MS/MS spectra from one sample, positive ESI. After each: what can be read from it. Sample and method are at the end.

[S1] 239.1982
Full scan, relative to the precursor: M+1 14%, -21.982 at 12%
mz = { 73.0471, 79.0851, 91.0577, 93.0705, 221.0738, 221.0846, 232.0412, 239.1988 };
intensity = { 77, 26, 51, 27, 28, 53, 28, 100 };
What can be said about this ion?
Reads as siloxane background ion. A better scan would help confirm this. It comes off at 103 s. CE 35.

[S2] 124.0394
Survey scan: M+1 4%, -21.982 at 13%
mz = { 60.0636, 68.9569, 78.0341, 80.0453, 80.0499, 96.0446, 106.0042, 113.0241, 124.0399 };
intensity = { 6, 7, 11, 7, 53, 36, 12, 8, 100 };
assignment = ["", "", "C5H4N+ (loss of CH2O2)", "", "C5H6N+ (loss of CO2)", "C5H6NO+ (loss of CO)", "", "", "precursor"]
Annotation?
[M+H]+ of C6H5NO2, probably nicotinic acid, O=C(O)c1cccnc1. Class: Pyridines and derivatives. It comes off at 98 s. CE 35.
Candidates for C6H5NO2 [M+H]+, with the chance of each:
  nicotinic acid, O=C(O)c1cccnc1, p=0.71
  Isonicotinic acid, O=C(O)c1ccncc1, p=0.07
  1,4-dihydrofuro[3,4-b]pyrrol-6-one, O=C1OCc2cc[nH]c21, p=0.03
  none of these, p=0.19

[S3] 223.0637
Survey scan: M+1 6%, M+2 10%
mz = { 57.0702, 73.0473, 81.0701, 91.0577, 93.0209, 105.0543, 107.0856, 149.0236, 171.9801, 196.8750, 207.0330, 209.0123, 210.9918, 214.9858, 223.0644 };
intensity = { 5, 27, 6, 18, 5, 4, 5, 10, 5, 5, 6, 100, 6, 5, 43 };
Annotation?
Reads as metal adduct ion. It comes off at 103 s. CE 35.

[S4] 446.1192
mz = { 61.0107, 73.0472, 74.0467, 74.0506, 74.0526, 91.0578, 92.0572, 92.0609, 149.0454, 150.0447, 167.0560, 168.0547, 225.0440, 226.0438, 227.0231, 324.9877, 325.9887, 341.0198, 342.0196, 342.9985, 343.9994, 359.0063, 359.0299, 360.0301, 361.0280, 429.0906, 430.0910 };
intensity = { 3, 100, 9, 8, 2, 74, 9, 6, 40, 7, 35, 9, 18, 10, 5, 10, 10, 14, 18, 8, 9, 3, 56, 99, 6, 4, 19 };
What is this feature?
Reads as siloxane background ion. It comes off at 101 s. CE 35.

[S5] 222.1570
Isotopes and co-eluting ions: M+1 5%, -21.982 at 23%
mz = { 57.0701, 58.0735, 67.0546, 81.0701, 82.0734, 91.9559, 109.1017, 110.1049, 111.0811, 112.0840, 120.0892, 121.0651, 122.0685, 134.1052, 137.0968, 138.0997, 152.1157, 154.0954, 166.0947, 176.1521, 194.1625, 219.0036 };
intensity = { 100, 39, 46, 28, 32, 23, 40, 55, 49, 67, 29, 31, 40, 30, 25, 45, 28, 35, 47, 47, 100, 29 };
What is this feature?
The ion is C14H21O2+. What was isolated is the M+1 isotope of that ion. It comes off at 101 s. CE 35.

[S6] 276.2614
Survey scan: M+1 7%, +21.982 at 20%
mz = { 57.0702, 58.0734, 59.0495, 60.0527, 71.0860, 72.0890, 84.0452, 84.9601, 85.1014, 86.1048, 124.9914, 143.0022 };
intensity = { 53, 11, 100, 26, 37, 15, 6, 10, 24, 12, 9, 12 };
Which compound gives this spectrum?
Likely formula C16H34O3 ([M+H]+, ion C16H35O3+). What was isolated is the M+1 isotope of that ion. It comes off at 98 s. CE 35.

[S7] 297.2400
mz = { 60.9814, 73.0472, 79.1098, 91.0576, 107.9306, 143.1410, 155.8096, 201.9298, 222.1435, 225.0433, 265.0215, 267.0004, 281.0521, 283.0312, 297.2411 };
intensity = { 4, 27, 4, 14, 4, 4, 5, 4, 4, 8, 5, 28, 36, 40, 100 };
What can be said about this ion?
The ion is C16H34NaO3+. This ion alone may not settle the call. Some main peaks are unassigned, so the spectrum may be mixed. The spectrum may be mixed. It comes off at 101 s. CE 35.

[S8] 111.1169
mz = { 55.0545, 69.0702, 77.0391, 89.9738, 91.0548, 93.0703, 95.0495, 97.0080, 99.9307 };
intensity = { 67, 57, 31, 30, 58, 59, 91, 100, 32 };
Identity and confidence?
The ion is C8H15+. Some main peaks are unassigned, so the spectrum may be mixed. The spectrum may be mixed. It comes off at 100 s. CE 35.

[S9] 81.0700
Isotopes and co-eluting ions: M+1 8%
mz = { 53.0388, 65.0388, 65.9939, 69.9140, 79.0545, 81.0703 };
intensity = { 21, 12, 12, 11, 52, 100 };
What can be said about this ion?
The ion is C6H9+. It comes off at 99 s. CE 35.

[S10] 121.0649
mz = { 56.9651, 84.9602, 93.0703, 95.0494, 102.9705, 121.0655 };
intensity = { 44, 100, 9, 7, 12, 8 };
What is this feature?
Ion formula probably C8H9O+. This spectrum alone may not be enough to confirm it. Some main peaks are unassigned, so the spectrum may be mixed. The spectrum may be mixed. It comes off at 99 s. CE 35.

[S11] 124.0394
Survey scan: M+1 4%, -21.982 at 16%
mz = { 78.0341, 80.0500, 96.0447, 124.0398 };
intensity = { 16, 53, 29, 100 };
assignment = ["C5H4N+ (loss of CH2O2)", "C5H6N+ (loss of CO2)", "C5H6NO+ (loss of CO)", "precursor"]
Identity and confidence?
Likely formula C6H5NO2 ([M+H]+, ion C6H6NO2+). It comes off at 103 s. CE 35.
Candidates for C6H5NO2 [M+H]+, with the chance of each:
  nicotinic acid, O=C(O)c1cccnc1, p=0.48
  Isonicotinic acid, O=C(O)c1ccncc1, p=0.12
  Picolinic acid, O=C(O)c1ccccn1, p=0.07
  none of these, p=0.33

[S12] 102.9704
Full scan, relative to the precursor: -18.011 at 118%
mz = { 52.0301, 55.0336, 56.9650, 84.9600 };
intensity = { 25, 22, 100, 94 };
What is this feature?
Reads as inorganic or metal-containing ion. It comes off at 99 s. CE 35.

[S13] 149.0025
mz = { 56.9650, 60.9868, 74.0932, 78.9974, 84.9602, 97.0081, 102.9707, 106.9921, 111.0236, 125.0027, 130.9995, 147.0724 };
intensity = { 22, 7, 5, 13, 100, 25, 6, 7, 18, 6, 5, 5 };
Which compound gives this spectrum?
Probably not a sample metabolite as such: calcium adduct ion, CaC5H5N2O+. The spectrum may be mixed. It comes off at 99 s. CE 35.

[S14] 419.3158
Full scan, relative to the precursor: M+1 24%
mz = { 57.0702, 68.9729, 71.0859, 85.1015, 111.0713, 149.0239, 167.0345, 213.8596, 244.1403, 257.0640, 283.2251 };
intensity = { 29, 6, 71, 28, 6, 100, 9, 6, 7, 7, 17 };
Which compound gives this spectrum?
Ranked ion formulas (unconfirmed): C26H43O4+, score 0.86. The first would be C26H42O4 as [M+H]+. Under C26H43O4+: peaks explained: 167.0345 C8H7O4+, 149.0239 C8H5O3+, 85.1015 C6H13+, 71.0859 C5H11+, 57.0702 C4H9+. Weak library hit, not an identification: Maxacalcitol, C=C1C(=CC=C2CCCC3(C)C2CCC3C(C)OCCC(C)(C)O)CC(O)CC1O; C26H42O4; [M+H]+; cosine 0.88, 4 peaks. It comes off at 101 s. CE 35.

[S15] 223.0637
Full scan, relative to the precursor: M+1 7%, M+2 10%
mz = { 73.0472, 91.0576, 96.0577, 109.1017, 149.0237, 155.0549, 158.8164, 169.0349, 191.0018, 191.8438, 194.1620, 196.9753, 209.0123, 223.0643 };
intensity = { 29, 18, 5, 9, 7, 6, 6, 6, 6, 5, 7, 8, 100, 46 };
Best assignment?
Reads as metal adduct ion. It comes off at 97 s. CE 35.

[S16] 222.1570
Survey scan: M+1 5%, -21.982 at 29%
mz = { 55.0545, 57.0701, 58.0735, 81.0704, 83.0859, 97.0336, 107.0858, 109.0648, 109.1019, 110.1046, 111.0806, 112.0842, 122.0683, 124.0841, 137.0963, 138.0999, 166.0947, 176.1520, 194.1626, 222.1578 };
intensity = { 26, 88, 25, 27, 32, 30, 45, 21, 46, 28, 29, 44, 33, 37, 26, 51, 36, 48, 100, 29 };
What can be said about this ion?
The ion is C14H21O2+. What was isolated is the M+1 isotope of that ion. It comes off at 96 s. CE 35.

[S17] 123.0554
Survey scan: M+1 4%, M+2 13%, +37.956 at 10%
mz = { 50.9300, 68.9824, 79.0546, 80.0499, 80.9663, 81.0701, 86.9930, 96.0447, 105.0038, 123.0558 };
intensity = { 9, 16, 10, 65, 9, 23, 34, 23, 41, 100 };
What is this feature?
[M+H]+ of C6H6N2O, probably Nicotinamide, NC(=O)c1cccnc1. It comes off at 101 s. CE 35.

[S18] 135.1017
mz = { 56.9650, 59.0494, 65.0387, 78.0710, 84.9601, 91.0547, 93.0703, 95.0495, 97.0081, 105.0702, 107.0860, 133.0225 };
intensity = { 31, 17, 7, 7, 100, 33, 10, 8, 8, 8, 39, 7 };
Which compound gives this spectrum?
Ion formula probably C6H15O3+. Some main peaks are unassigned, so the spectrum may be mixed. The spectrum may be mixed. It comes off at 98 s. CE 35.

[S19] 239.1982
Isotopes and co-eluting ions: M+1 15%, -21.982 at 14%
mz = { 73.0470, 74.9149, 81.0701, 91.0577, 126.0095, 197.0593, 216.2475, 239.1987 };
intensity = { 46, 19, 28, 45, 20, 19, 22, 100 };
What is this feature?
Reads as siloxane background ion. A better scan would help confirm this. It comes off at 97 s. CE 35.

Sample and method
Organism: Vibrio cholerae
Acquired on: Thermo Fusion Orbitrap
Run details: strain: N16961 background; method: rp pos; material: bacterial cells; sample source: Bacterial origin; factor: mutanat
Title: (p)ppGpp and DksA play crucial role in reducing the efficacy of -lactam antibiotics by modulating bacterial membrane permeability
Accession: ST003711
